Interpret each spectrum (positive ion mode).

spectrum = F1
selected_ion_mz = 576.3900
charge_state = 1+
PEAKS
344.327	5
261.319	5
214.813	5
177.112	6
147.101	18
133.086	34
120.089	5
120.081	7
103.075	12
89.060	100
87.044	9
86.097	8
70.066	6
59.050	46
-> Tentative formulas, best first: C33H54NO7+ (87% of fragment height). If C33H54NO7+: fragments: 147.101 C7H15O3+, 120.081 C8H10N+, 103.075 C5H11O2+, 87.044 C4H7O2+, 86.097 C5H12N+, 70.066 C4H8N+, 59.050 C3H7O+. Observed at 219 s.

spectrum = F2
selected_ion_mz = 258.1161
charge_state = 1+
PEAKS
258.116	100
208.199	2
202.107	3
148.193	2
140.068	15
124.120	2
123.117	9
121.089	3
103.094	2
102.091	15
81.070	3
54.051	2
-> Tentative composition C12H20NO3S+. Another ion of the same compound would help confirm this. Confidence 0.75. Observed at 145 s.
Fragment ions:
- 258.116 C12H20NO3S+ (precursor)
- 123.117 C9H15+ loss of C3H5NO3S
- 121.089 C8H11N+•
- 102.091 C5H12NO+ loss of C7H8O2S
- 81.070 C6H9+ loss of C6H11NO3S

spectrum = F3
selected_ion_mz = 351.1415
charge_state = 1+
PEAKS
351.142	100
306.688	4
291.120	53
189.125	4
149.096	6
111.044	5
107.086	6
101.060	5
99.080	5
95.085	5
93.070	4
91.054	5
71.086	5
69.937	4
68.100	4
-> Tentative composition C16H24NaO7+. Confidence 0.78. Observed at 246 s.
Fragment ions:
- 351.142 C16H24NaO7+ (precursor)
- 291.120 C14H20NaO5+ loss of C2H4O2
- 189.125 C11H18NaO+ loss of C5H6O6
- 149.096 C10H13O+
- 111.044 C6H7O2+
- 107.086 C8H11+
- 101.060 C5H9O2+
- 99.080 C6H11O+
- 95.085 C7H11+
- 93.070 C7H9+
- 91.054 C7H7+
- 71.086 C5H11+
Candidates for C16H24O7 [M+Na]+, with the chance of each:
- CC(=O)OC(C)CC(CC1CC2CC(CC(=O)O2)O1)OC(C)=O 0.10
- none of these 0.90

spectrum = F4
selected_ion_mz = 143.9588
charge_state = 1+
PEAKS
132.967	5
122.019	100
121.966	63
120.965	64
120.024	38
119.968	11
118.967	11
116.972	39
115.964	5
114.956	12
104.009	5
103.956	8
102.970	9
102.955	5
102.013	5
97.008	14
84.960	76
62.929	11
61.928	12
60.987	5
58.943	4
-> Reads as inorganic or metal-containing ion. Confidence 0.80. Observed at 269 s.

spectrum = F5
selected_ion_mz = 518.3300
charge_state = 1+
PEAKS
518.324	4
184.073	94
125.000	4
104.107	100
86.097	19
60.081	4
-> Tentative formulas, best first: C24H49NNaO9+ (85% of fragment height). The first would be C24H49NO9 as [M+Na]+. If C24H49NNaO9+: peaks explained: 104.107 C5H14NO+, 86.097 C5H12N+, 60.081 C3H10N+. Observed at 299 s.

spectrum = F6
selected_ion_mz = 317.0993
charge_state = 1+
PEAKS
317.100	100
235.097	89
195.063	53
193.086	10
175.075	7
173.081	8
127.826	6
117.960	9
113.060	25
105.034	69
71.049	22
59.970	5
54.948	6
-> Tentative composition C15H18NaO6+. Confidence 0.76. Observed at 300 s.
Fragment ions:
- 317.100 C15H18NaO6+ (precursor)
- 235.097 C13H15O4+ loss of C2H3NaO2
- 195.063 C8H12NaO4+ loss of C7H6O2
- 193.086 C11H13O3+ loss of C4H5NaO3
- 175.075 C11H11O2+ loss of C4H7NaO4
- 173.081 C8H13O4+ loss of C7H5NaO2
- 113.060 C6H9O2+
- 105.034 C7H5O+
- 71.049 C4H7O+

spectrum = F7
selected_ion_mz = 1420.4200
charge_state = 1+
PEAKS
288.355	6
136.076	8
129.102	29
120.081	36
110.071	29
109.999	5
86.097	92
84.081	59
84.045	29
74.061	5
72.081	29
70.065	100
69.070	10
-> Fragments with one fitting formula: 136.076 C8H10NO+, 129.102 C6H13N2O+, 120.081 C8H10N+, 110.071 C5H8N3+, 86.097 C5H12N+, 84.081 C5H10N+, 84.045 C4H6NO+, 72.081 C4H10N+, 70.065 C4H8N+, 69.070 C5H9+. Possible markers: 120.081 (phenylalanine immonium), 110.071 (histidine immonium), 86.097 (leucine or isoleucine immonium). Observed at 288 s.

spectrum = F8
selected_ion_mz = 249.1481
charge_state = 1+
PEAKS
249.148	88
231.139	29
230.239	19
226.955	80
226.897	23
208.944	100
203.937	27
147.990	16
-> Ion formula C15H21O3+; adduct and structure open. This scan alone may not settle the call. Observed at 255 s.

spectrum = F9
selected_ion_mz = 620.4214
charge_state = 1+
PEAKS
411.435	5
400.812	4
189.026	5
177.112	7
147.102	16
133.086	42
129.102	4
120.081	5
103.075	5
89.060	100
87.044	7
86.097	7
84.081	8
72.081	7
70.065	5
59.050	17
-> C28H62NO13+; most likely C28H58O13 as [M+NH4]+. No structure assigned. Class: Organooxygen compounds. Confidence 0.81. Observed at 224 s.
Fragment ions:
- 177.112 C8H17O4+
- 147.102 C7H15O3+
- 133.086 C6H13O3+
- 103.075 C5H11O2+
- 89.060 C4H9O2+
- 87.044 C4H7O2+
- 59.050 C3H7O+
Candidates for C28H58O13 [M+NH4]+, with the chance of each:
- COCCOCCOCCOCCOCCOCCOCCOCCOCCOCCOCCOCCOC(C)C 0.10
- none of these 0.90

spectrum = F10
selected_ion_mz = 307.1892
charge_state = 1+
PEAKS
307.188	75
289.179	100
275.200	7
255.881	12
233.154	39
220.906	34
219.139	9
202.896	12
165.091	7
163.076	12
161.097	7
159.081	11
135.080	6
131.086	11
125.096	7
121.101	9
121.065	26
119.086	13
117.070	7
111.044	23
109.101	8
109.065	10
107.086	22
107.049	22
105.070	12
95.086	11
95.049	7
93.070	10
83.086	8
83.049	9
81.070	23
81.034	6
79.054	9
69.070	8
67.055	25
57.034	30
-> Precursor loses H2O to 289.179. Fragments with one fitting formula: 135.080 C9H11O+, 131.086 C10H11+, 125.096 C8H13O+, 121.101 C9H13+, 121.065 C8H9O+, 119.086 C9H11+, 117.070 C9H9+, 111.044 C6H7O2+, 109.101 C8H13+, 109.065 C7H9O+, 107.086 C8H11+, 107.049 C7H7O+, 105.070 C8H9+, 95.086 C7H11+, 95.049 C6H7O+, 93.070 C7H9+, 83.086 C6H11+, 83.049 C5H7O+, 81.070 C6H9+, 81.034 C5H5O+, 79.054 C6H7+, 69.070 C5H9+, 67.055 C5H7+, 57.034 C3H5O+. Observed at 293 s.

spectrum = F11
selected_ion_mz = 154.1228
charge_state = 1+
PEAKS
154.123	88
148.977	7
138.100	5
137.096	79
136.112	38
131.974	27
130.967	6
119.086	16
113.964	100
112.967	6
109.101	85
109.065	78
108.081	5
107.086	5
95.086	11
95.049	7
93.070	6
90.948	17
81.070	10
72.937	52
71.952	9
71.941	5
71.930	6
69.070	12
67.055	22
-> Ion formula C9H16NO+; adduct and structure open. Confidence 0.99. Observed at 200 s.
Fragment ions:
- 154.123 C9H16NO+ (precursor)
- 137.096 C9H13O+ loss of NH3
- 136.112 C9H14N+ loss of H2O
- 119.086 C9H11+ loss of H2O + NH3
- 109.101 C8H13+ loss of CH3NO
- 109.065 C7H9O+ loss of C2H7N
- 108.081 C7H10N+ loss of C2H6O
- 107.086 C8H11+ loss of CH5NO
- 95.086 C7H11+ loss of C2H5NO
- 95.049 C6H7O+ loss of C3H9N
- 93.070 C7H9+ loss of C2H7NO
- 81.070 C6H9+ loss of C3H7NO
- 69.070 C5H9+ loss of C4H7NO
- 67.055 C5H7+ loss of C4H9NO

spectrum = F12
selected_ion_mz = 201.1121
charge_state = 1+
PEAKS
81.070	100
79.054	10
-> C10H17O4+; most likely C10H16O4 as [M+H]+. No structure assigned. Class: Carboxylic acids and derivatives. Confidence 0.77. Observed at 244 s.
Fragment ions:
- 81.070 C6H9+ loss of C4H8O4
- 79.054 C6H7+ loss of C4H10O4

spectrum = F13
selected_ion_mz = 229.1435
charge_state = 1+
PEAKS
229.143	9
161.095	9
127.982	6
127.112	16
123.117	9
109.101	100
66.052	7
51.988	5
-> Tentative composition C12H21O4+. Confidence 0.72. Observed at 232 s.
Fragment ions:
- 229.143 C12H21O4+ (precursor)
- 161.095 C11H13O+ loss of CH8O3
- 127.112 C8H15O+ loss of C4H6O3
- 123.117 C9H15+ loss of C3H6O4
- 109.101 C8H13+ loss of C4H8O4
Candidates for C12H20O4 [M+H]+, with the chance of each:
- COC(=O)C1CCC(C)(C(=O)OC)C1(C)C 0.16
- none of these 0.84

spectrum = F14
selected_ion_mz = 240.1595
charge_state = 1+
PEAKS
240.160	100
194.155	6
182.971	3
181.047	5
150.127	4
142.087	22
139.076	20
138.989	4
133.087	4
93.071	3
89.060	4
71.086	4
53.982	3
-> Tentative composition C13H22NO3+. Confidence 0.89. Observed at 239 s.
Fragment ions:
- 240.160 C13H22NO3+ (precursor)
- 194.155 C12H20NO+ loss of CH2O2
- 142.087 C7H12NO2+ loss of C6H10O
- 139.076 C8H11O2+ loss of C5H11NO
- 93.071 C7H9+ loss of C6H13NO3
- 71.086 C5H11+ loss of C8H11NO3

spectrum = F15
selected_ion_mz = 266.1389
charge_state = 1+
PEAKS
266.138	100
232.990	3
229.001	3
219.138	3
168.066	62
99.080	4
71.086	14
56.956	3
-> Tentative composition C14H20NO4+. Confidence 0.77. Observed at 169 s.
Fragment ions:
- 266.138 C14H20NO4+ (precursor)
- 168.066 C8H10NO3+ loss of C6H10O
- 99.080 C6H11O+ loss of C8H9NO3
- 71.086 C5H11+ loss of C9H9NO4

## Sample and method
Sample origin: Mus musculus
MS platform: Q Exactive
Study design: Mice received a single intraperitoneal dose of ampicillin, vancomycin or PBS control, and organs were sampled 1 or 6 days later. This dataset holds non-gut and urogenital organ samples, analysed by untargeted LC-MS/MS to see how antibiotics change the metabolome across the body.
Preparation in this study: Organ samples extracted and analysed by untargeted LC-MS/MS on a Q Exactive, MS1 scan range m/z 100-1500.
This injection: material: lung; sex: female
Project: ABX 3D Mouse Plates 22-28
